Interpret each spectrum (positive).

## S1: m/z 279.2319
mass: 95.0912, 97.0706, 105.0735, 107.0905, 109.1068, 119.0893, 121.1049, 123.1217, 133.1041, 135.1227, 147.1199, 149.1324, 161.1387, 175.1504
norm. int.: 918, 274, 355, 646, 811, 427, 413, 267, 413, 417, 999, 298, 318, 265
Ion formula C18H31O2+; adduct and structure open. This scan alone may not settle the call. Some main peaks are unassigned, so the spectrum may be mixed. Elutes at 390 s.

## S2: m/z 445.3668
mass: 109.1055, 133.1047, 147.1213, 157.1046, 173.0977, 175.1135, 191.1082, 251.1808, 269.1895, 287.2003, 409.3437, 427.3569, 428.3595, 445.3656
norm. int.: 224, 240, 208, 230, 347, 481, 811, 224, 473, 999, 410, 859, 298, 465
Best ion formula, uncertain: C29H49O3+. This scan alone may not settle the call. Elutes at 396 s.
Peaks: 445.3656 = C29H49O3+ (precursor) | 427.3569 = C29H47O2+ (loss of H2O) | 287.2003 = C19H27O2+ | 191.1082 = C12H15O2+ | 175.1135 = C12H15O+ | 173.0977 = C12H13O+
Chance of each structure for C29H48O3 [M+H]+: COCC(C)CCC1(C)OC2CC3C4CC=C5CC(O)CCC5(C)C4CCC3(C)C2C1C 15% | something else 85%

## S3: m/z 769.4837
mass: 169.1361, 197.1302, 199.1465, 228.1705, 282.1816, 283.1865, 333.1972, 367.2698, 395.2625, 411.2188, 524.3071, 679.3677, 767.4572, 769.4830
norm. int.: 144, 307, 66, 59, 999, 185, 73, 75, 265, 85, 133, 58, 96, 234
Best ion formula, uncertain: C36H65N8O10+. Elutes at 399 s.
Peaks: 769.4830 = C36H65N8O10+ (precursor) | 333.1972 = C22H25N2O+ | 282.1816 = C14H24N3O3+ | 197.1302 = C10H17N2O2+

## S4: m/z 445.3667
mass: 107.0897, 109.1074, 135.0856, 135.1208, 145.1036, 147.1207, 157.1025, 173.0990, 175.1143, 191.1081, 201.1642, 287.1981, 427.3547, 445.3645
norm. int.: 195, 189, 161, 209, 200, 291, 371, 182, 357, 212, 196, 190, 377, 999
By mass alone: 157.1025 C12H13+. Formula: undetermined. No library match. Elutes at 401 s.

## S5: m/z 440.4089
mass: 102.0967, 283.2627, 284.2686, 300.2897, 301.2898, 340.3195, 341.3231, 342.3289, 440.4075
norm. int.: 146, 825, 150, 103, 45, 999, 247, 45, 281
Ion formula C27H54NO3+; adduct and structure open. This scan alone may not settle the call. Elutes at 404 s.

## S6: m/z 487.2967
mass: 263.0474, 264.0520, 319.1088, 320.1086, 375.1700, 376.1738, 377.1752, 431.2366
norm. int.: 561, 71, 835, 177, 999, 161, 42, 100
Ion formula C29H44O4P+; adduct and structure open. This scan alone may not settle the call. Elutes at 406 s.

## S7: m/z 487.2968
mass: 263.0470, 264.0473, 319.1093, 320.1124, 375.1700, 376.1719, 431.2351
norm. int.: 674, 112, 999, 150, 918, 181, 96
Tentatively CC(C)(C)c1cc2c(c(C(C)(C)C)c1)OP(=O)(O)Oc1c(cc(C(C)(C)C)cc1C(C)(C)C)C2 (C29H43O4P, [M+H]+). This scan alone may not settle the call. Elutes at 407 s.
Peaks: 431.2351 = C25H36O4P+ (loss of C4H8) | 319.1093 = C17H20O4P+ | 263.0470 = C13H12O4P+
Chance of each structure for C29H43O4P [M+H]+: CC(C)(C)c1cc2c(c(C(C)(C)C)c1)OP(=O)(O)Oc1c(cc(C(C)(C)C)cc1C(C)(C)C)C2 53% | something else 47%

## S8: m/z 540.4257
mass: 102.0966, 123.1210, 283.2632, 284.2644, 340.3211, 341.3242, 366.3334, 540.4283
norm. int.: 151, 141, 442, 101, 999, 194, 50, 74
Best ion formula, uncertain: C31H58NO6+. This scan alone may not settle the call. Elutes at 412 s.
Peaks: 540.4283 = C31H58NO6+ (precursor) | 340.3211 = C21H42NO2+ | 283.2632 = C18H35O2+

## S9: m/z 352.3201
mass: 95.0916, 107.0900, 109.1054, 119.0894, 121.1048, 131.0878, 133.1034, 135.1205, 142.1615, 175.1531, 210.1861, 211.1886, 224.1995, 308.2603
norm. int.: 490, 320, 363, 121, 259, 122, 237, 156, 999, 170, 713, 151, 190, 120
Ion formula C22H42NO2+; adduct and structure open. This scan alone may not settle the call. Some main peaks are unassigned, so the spectrum may be mixed. Elutes at 419 s.

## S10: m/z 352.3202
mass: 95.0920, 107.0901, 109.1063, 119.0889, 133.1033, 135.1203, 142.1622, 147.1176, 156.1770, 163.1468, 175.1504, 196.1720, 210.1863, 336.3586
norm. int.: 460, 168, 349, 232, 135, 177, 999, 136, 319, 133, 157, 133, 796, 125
Ion formula C22H42NO2+; adduct and structure open. This scan alone may not settle the call. Some main peaks are unassigned, so the spectrum may be mixed. Elutes at 421 s.

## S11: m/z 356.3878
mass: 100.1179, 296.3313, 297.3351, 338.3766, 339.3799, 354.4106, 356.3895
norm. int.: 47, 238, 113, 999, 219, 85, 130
Ion formula C23H50NO+; adduct and structure open. This scan alone may not settle the call. Elutes at 431 s.

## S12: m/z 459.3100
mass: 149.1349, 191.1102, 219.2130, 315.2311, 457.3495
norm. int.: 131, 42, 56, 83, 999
Best ion formula, uncertain: C28H43O5+. This scan alone may not settle the call. Some main peaks are unassigned, so the spectrum may be mixed. Elutes at 440 s.

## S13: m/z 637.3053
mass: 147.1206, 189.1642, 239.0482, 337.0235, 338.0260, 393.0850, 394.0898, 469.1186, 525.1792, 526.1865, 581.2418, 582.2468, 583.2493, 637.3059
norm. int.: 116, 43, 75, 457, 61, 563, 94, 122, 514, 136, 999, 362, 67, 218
Best ion formula, uncertain: C33H51O8P2+. This ion alone may not settle the call. Elutes at 452 s.

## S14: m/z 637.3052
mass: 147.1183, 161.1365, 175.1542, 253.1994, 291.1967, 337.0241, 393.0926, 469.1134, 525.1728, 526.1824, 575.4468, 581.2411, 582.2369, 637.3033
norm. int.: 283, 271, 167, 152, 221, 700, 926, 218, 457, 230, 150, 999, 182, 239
By mass alone: 147.1183 C11H15+. Formula: undetermined. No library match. Elutes at 455 s.

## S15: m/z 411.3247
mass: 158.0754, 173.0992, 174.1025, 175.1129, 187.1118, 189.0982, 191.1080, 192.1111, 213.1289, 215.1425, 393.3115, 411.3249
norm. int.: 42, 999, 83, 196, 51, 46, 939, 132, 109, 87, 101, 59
Ion formula C28H43O2+; adduct and structure open. This scan alone may not settle the call. Elutes at 465 s.
Peaks: 411.3249 = C28H43O2+ (precursor) | 213.1289 = C15H17O+ | 191.1080 = C12H15O2+ | 187.1118 = C13H15O+ | 175.1129 = C12H15O+
Chance of each structure: Ergosterol peroxide, CC(C)C(C)C=CC(C)C1CCC2C1(C)CCC1C23C=CC2(CC(O)CCC12C)OO3 as [M+H-H2O]+ 30% | (6alpha,22E)-6-Hydroxy-4,7,22-ergostatrien-3-one, CC(C)C(C)C=CC(C)C1CCC2C3=CC(O)C4=CC(=O)CCC4(C)C3CCC21C as [M+H]+ 5% | cyathisterone, CC(C)C(C)C=CC(C)C1CCC2C3=CC(=O)C4CC(=O)CCC4(C)C3CCC21C as [M+H]+ 4% | something else 61%

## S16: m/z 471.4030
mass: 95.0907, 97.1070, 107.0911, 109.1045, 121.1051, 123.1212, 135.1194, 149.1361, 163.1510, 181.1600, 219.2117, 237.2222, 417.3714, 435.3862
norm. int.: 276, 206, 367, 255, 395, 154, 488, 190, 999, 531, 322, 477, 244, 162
Ion formula C28H55O5+; adduct and structure open. Some main peaks are unassigned, so the spectrum may be mixed. Elutes at 471 s.

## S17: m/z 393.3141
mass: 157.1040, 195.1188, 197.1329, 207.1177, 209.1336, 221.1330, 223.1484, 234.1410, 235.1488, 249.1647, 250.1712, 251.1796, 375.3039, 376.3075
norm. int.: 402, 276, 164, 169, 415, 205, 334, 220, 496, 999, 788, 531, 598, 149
Best ion formula, uncertain: C28H41O+. Elutes at 477 s.
Peaks: 251.1796 = C19H23+ | 249.1647 = C19H21+ | 235.1488 = C18H19+ | 234.1410 = C18H18+• | 223.1484 = C17H19+ | 221.1330 = C17H17+ | 209.1336 = C16H17+ | 207.1177 = C16H15+ | 197.1329 = C15H17+ | 195.1188 = C15H15+

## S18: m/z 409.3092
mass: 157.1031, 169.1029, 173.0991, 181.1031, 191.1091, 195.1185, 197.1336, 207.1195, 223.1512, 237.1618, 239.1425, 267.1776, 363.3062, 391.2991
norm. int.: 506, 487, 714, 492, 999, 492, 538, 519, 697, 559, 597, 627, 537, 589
Best ion formula, uncertain: C28H41O2+. This scan alone may not settle the call. Elutes at 477 s.

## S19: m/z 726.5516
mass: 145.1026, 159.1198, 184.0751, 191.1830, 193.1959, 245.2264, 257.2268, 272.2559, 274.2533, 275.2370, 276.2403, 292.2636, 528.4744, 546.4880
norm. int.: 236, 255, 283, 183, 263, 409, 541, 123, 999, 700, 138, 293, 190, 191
C41H76NO9+; most likely C41H75NO9 as [M+H]+. No structure assigned. Class: Sphingolipids. Elutes at 482 s.
Peaks: 292.2636 = C19H34NO+ | 275.2370 = C19H31O+ | 274.2533 = C19H32N+ | 257.2268 = C19H29+ | 245.2264 = C18H29+ | 193.1959 = C14H25+ | 184.0751 = C9H12O4+• | 145.1026 = C11H13+

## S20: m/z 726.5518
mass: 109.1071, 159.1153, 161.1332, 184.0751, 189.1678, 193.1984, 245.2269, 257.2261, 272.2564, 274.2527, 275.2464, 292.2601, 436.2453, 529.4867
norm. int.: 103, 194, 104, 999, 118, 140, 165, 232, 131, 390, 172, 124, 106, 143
By mass alone: 161.1332 C12H17+. Formula: undetermined. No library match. Elutes at 484 s.

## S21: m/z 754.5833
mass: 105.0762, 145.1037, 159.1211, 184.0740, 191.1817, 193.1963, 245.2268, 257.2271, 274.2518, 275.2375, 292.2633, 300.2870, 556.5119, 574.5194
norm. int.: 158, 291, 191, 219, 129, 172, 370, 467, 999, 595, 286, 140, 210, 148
C43H80NO9+; most likely C43H79NO9 as [M+H]+. No structure assigned. Class: Sphingolipids. Elutes at 508 s.
Peaks: 556.5119 = C37H66NO2+ | 292.2633 = C19H34NO+ | 275.2375 = C19H31O+ | 257.2271 = C19H29+ | 245.2268 = C18H29+ | 193.1963 = C14H25+ | 191.1817 = C14H23+ | 184.0740 = C9H12O4+•

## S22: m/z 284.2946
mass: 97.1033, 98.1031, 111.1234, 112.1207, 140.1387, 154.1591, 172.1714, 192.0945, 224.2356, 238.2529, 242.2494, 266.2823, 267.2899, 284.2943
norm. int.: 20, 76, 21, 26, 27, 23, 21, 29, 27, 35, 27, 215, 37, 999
Ion formula C18H38NO+; adduct and structure open. Elutes at 509 s.

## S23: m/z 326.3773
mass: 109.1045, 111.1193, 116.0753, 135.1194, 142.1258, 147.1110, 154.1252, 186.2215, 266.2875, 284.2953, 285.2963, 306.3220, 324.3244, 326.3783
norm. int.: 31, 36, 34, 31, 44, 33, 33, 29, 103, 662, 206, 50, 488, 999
Best ion formula, uncertain: C22H48N+. This scan alone may not settle the call. Elutes at 510 s.

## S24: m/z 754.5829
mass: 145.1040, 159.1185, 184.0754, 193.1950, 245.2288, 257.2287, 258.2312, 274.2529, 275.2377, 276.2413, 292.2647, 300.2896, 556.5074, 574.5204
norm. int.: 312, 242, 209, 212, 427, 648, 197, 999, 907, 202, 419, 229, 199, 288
C43H80NO9+; most likely C43H79NO9 as [M+H]+. No structure assigned. Class: Sphingolipids. Elutes at 511 s.
Peaks: 574.5204 = C37H68NO3+ | 300.2896 = C18H38NO2+ | 292.2647 = C19H34NO+ | 275.2377 = C19H31O+ | 274.2529 = C19H32N+ | 257.2287 = C19H29+ | 245.2288 = C18H29+ | 193.1950 = C14H25+ | 159.1185 = C12H15+

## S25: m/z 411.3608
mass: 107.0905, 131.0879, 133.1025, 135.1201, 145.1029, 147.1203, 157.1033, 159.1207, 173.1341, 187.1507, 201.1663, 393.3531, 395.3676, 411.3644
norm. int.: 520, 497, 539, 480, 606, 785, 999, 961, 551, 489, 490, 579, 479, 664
Ion formula C29H47O+; adduct and structure open. This ion alone may not settle the call. Some main peaks are unassigned, so the spectrum may be mixed. Elutes at 514 s.

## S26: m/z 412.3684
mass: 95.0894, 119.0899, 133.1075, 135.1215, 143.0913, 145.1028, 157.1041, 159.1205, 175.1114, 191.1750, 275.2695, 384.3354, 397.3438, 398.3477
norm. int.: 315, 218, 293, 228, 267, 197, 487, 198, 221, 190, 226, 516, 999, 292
By mass alone: 145.1028 C11H13+. Formula: undetermined. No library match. Elutes at 520 s.

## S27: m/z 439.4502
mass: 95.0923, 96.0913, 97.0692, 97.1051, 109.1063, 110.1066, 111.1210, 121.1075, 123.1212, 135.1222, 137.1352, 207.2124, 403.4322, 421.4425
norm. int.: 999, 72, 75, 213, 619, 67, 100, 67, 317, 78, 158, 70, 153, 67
Best ion formula, uncertain: C29H59O2+. Some main peaks are unassigned, so the spectrum may be mixed. Elutes at 538 s.

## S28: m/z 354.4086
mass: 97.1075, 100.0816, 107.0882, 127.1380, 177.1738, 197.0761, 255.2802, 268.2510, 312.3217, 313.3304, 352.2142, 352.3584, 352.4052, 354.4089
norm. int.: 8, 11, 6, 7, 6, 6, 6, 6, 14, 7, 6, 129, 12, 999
Best ion formula, uncertain: C24H52N+. Elutes at 539 s.

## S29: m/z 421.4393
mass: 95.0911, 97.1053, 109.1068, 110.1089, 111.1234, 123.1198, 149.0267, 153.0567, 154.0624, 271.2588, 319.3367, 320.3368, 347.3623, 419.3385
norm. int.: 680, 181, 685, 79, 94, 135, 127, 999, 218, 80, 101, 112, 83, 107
Best ion formula, uncertain: C29H57O+. This ion alone may not settle the call. Some main peaks are unassigned, so the spectrum may be mixed. Elutes at 540 s.

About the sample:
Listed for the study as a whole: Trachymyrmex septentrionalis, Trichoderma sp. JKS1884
Mass spectrometer: maXis
Extract: dichloromethane:methanol 2:1
Material: fungus garden
Treatment: untreated (dry)
Time: day 0
Study: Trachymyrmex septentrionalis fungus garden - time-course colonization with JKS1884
